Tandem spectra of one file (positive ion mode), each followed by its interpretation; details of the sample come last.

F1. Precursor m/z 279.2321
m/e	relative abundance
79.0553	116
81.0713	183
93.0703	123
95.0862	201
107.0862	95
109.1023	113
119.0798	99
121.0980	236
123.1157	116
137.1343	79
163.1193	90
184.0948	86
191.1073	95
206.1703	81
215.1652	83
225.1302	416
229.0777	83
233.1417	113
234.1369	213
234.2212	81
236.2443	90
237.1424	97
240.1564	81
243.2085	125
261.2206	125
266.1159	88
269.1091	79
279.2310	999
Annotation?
Ion formula C18H31O2+; adduct and structure open. It comes off at 5.8 min.

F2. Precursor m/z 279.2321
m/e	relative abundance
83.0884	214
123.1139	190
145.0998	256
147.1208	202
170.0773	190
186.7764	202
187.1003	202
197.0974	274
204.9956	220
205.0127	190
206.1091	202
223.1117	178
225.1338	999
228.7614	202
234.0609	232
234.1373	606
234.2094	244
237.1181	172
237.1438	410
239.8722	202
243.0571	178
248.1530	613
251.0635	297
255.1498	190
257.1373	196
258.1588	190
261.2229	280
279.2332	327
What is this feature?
Ion formula probably C18H31O2+. Some main peaks are unassigned, so the spectrum may be mixed. It comes off at 5.8 min.

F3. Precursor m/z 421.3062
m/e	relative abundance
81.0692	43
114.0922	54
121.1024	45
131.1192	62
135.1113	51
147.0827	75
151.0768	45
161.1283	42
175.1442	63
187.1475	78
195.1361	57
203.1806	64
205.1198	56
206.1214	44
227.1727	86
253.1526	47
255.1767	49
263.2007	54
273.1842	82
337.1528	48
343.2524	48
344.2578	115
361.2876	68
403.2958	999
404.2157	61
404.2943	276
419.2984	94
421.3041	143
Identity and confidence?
Ion formula probably C24H41N2O4+. It comes off at 5.9 min.
Assigned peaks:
  403.2958: C24H39N2O3+
  361.2876: C22H37N2O2+
  344.2578: C22H34NO2+
  273.1842: C18H25O2+
  263.2007: C17H27O2+
  205.1198: C8H17N2O4+
  203.1806: C15H23+
  187.1475: C14H19+
  175.1442: C8H19N2O2+
  161.1283: C7H17N2O2+
  131.1192: C6H15N2O+
  121.1024: C9H13+
  114.0922: C6H12NO+
  81.0692: C6H9+

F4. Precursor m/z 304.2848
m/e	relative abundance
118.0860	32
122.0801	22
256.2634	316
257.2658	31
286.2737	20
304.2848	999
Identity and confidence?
[M+H]+ of C17H37NO3; a weak lead is N,N-bis(2-hydroxyethyl)tridecan-1-amine oxide, CCCCCCCCCCCCC[N+]([O-])(CCO)CCO or something close to it. Class: Organonitrogen compounds. It comes off at 5.9 min.
Assigned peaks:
  304.2848: precursor
  286.2737: C17H36NO2+
  256.2634: C16H34NO+
  122.0801: C4H12NO3+
  118.0860: C5H12NO2+
Possible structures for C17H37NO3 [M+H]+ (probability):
  N,N-bis(2-hydroxyethyl)tridecan-1-amine oxide, CCCCCCCCCCCCC[N+]([O-])(CCO)CCO: 0.40
  other: 0.60

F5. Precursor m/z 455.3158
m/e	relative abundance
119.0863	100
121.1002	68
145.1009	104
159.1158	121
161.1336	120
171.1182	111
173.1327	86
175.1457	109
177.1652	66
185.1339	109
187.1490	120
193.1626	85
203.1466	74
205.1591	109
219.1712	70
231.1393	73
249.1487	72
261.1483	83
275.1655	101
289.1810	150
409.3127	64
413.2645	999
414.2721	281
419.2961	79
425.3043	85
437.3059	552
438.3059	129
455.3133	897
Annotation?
Ion formula probably C29H43O4+. It comes off at 5.9 min.
Assigned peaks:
  455.3133: precursor
  437.3059: C29H41O3+
  425.3043: C28H41O3+
  419.2961: C29H39O2+
  409.3127: C28H41O2+
  289.1810: C18H25O3+
  275.1655: C17H23O3+
  261.1483: C16H21O3+
  249.1487: C15H21O3+
  231.1393: C15H19O2+
  205.1591: C14H21O+
  187.1490: C14H19+
  185.1339: C14H17+
  177.1652: C13H21+
  173.1327: C13H17+
  171.1182: C13H15+
  161.1336: C12H17+
  159.1158: C12H15+
  145.1009: C11H13+
  121.1002: C9H13+
  119.0863: C9H11+

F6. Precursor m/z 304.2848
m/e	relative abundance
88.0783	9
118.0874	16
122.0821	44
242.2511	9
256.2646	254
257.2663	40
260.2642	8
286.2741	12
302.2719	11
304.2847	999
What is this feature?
[M+H]+ of C17H37NO3; a weak lead is N,N-bis(2-hydroxyethyl)tridecan-1-amine oxide, CCCCCCCCCCCCC[N+]([O-])(CCO)CCO or something close to it. Class: Organonitrogen compounds. It comes off at 5.9 min.
Assigned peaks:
  304.2847: precursor
  286.2741: C17H36NO2+
  256.2646: C16H34NO+
  122.0821: C4H12NO3+
  118.0874: C5H12NO2+
Possible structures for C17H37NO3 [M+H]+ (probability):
  N,N-bis(2-hydroxyethyl)tridecan-1-amine oxide, CCCCCCCCCCCCC[N+]([O-])(CCO)CCO: 0.40
  other: 0.60

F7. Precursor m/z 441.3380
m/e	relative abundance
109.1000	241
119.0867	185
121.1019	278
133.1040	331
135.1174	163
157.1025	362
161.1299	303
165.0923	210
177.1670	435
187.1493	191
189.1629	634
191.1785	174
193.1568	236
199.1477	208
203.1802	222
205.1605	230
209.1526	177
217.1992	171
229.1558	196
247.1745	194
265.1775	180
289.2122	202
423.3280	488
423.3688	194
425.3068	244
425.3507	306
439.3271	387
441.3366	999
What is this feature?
Ion formula C29H45O3+; adduct and structure open. It comes off at 6.0 min.

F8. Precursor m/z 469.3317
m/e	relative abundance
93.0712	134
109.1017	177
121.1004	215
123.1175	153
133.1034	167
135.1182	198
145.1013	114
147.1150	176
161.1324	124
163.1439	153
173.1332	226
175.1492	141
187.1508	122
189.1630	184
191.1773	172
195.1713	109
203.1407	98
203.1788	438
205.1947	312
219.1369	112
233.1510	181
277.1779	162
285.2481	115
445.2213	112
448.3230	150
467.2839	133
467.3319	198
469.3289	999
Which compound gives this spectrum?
Ion formula probably C30H45O4+. It comes off at 6.0 min.

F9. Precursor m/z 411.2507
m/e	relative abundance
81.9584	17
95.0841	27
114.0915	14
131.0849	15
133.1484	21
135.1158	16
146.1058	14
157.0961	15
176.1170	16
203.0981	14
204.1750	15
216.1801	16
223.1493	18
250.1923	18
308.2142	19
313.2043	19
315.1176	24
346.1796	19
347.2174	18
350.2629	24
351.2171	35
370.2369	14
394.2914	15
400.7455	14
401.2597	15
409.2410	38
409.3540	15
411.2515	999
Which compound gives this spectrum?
Ion formula C24H36NaO4+; adduct and structure open. Another ion of the same compound would help confirm this. It comes off at 6.0 min.

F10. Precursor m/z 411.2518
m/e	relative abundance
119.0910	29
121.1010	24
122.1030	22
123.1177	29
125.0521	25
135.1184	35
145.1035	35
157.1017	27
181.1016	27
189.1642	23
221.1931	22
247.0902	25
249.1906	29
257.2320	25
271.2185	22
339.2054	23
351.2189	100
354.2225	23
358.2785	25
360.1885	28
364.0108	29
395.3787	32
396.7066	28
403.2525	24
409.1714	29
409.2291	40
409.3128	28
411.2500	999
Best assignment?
Ion formula C24H36NaO4+; adduct and structure open. Another ion of the same compound would help confirm this. It comes off at 6.0 min.

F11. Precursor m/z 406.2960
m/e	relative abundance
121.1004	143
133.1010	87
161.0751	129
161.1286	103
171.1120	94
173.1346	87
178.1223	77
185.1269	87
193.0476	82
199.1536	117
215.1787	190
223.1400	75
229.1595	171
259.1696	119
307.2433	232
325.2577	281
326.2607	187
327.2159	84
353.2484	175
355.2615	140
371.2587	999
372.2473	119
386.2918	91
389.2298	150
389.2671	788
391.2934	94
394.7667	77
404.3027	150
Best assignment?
Likely formula C24H36O4 ([M+NH4]+, ion C24H40NO4+). It comes off at 6.0 min.
Assigned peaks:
  389.2671: C24H37O4+
  371.2587: C24H35O3+
  353.2484: C24H33O2+
  307.2433: C23H31+
  259.1696: C17H23O2+
  229.1595: C16H21O+
  215.1787: C16H23+
  178.1223: C11H16NO+
  133.1010: C10H13+
  121.1004: C9H13+
Possible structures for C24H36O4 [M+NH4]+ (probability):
  3,12-Diketocholanic acid, CC(CCC(=O)O)C1CCC2C3CCC4CC(=O)CCC4(C)C3CC(=O)C12C: 0.24
  other: 0.76

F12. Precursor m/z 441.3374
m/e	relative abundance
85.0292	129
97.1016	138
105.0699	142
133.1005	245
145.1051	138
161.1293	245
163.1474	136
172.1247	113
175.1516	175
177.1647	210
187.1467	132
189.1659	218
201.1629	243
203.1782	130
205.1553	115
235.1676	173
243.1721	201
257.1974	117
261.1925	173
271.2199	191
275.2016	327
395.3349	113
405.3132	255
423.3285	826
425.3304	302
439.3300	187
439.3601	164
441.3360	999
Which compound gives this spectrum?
Ion formula C29H45O3+; adduct and structure open. It comes off at 6.0 min.

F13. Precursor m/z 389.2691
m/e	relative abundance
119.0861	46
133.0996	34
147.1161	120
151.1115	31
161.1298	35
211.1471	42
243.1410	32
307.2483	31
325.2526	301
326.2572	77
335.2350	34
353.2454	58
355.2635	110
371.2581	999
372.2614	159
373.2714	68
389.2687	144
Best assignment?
Ion formula C24H37O4+; adduct and structure open. It comes off at 6.0 min.
Assigned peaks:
  389.2687: precursor
  371.2581: C24H35O3+
  353.2454: C24H33O2+
  325.2526: C23H33O+
  211.1471: C16H19+
  147.1161: C11H15+
  119.0861: C9H11+

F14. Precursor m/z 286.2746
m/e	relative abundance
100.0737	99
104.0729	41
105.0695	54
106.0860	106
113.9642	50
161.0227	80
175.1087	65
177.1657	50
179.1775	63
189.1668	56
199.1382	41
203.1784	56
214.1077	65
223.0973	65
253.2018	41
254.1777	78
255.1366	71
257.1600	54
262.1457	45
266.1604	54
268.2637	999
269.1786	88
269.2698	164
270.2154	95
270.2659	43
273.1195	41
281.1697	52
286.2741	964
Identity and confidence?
Likely formula C17H35NO2 ([M+H]+, ion C17H36NO2+). It comes off at 6.0 min.
Assigned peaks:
  286.2741: precursor
  268.2637: C17H34NO+
  106.0860: C4H12NO2+
  105.0695: C8H9+

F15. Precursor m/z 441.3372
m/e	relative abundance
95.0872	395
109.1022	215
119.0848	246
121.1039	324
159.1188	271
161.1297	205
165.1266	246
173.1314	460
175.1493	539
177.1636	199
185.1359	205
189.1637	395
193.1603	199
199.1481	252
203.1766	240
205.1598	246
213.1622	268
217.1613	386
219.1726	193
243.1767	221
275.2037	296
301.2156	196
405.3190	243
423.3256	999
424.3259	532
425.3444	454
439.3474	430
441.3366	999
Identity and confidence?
Ion formula C29H45O3+; adduct and structure open. It comes off at 6.0 min.

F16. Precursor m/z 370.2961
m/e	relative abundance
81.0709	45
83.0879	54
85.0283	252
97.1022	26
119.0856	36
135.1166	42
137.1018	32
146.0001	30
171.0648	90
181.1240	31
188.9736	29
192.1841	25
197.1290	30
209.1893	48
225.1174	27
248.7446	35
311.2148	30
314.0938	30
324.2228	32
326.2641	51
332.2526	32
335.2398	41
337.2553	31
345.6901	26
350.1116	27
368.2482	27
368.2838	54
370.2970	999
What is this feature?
Ion formula probably C21H40NO4+. It comes off at 6.0 min.

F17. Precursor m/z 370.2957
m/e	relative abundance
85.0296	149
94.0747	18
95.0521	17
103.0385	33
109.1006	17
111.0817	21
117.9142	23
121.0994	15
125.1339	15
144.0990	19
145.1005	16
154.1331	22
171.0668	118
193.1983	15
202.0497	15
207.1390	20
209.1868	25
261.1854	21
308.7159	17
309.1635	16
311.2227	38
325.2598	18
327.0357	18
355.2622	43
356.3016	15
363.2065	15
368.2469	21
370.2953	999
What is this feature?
Ion formula probably C21H40NO4+. It comes off at 6.1 min.

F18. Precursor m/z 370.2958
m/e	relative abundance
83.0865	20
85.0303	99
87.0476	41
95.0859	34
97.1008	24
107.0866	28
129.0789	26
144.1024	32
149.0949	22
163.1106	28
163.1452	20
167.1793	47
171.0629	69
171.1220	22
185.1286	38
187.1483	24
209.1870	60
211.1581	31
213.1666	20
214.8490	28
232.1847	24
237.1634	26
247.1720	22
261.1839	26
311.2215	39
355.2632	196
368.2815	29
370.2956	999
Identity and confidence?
Ion formula probably C21H40NO4+. It comes off at 6.1 min.

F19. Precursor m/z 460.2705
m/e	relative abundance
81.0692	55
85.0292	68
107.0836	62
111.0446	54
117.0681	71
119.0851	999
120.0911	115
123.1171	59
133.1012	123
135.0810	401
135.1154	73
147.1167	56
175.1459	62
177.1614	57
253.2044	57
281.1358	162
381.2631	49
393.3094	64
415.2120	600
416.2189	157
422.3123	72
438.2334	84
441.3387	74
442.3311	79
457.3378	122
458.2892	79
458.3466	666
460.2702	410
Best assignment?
Precursor loses C2H7N to 415.2120. Low-mass fragments fit 147.1167 C11H15+, 133.1012 C10H13+, 123.1171 C9H15+, 85.0292 C4H5O2+. It comes off at 6.1 min.

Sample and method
Source: Mus musculus
Mass spectrometer: Bruker impact HD (Q-TOF)
Run details: time: embryonic day 17.5; material: cecum
Project: Maternal and fetal metabolites during MIA (mouse) Streptomycin/control E17.5
MassIVE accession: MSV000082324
